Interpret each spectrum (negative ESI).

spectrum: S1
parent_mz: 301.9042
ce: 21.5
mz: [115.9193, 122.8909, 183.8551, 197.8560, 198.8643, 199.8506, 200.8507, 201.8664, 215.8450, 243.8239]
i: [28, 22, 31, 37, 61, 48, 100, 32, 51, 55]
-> Reads as inorganic or metal-containing ion. Elutes at 447 s.

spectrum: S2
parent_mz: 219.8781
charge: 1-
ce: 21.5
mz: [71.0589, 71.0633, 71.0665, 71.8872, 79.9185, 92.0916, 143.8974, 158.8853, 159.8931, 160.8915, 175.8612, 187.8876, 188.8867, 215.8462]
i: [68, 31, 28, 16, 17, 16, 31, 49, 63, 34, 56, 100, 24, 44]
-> Reads as inorganic or metal-containing ion. Elutes at 448 s.

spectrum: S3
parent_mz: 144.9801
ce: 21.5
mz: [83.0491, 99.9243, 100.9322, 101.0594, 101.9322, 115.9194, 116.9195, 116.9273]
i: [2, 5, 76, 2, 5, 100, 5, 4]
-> Reads as inorganic or metal-containing ion. The spectrum may be mixed. Elutes at 448 s.

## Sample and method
Organism: Solanum lycopersicum
MS platform: Thermo Q Exactive Plus Orbitrap
Treatment: control (no waterlogging)
Strain: Moneymaker
Extract: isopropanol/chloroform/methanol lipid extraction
Material: roots
Method: C30 reversed phase, negative mode
Sample: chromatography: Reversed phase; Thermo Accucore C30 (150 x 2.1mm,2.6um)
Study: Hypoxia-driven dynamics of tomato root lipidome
